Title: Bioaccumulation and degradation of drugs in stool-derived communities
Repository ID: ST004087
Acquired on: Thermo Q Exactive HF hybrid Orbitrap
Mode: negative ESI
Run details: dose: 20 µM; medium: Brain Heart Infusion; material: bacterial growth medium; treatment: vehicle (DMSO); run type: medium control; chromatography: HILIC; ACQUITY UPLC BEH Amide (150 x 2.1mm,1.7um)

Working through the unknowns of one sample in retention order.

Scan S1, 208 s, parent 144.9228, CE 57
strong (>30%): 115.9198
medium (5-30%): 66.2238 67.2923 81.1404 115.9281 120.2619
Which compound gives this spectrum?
Likely iron adduct ion: FeC2HO4-. This scan alone may not settle the call. Confidence 0.91.

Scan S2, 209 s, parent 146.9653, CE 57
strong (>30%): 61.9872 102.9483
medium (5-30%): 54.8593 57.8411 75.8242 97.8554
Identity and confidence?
Reads as inorganic or metal-containing ion. This scan alone may not settle the call. Confidence 0.78. The spectrum may be mixed.

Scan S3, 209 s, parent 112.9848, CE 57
strong (>30%): 68.9949 [CF3- (loss of CO2)]
weak (<5%): 59.6725 67.6924 102.2996 104.7456 112.9849 [C2F3O2- precursor]
Annotation?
Tentatively Trifluoroacetic acid, O=C(O)C(F)(F)F (C2HF3O2, [M-H]-). This scan alone may not settle the call. Confidence 0.55.
Candidates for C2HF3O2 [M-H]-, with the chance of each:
55% Trifluoroacetic acid, O=C(O)C(F)(F)F
45% none of these

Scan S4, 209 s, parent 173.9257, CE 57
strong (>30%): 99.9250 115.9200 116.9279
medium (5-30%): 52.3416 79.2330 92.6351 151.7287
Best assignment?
Reads as metal adduct ion. Confidence 0.86.

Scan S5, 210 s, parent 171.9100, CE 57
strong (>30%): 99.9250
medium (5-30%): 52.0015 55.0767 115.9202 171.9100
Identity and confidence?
Reads as inorganic or metal-containing ion. Confidence 0.65.

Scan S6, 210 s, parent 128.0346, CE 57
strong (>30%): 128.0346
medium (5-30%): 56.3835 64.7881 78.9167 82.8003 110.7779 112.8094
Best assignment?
Best ion formula, uncertain: C5H6NO3-. This scan alone may not settle the call.

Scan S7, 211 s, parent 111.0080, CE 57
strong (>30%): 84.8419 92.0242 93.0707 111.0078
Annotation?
Best ion formula, uncertain: C5H3O3-. This scan alone may not settle the call. Some main peaks are unassigned, so the spectrum may be mixed.

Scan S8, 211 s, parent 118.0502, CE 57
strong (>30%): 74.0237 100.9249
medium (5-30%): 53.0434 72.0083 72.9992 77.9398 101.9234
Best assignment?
Best ion formula, uncertain: C4H8NO3-. The call may need more than this one scan. The spectrum may be mixed.
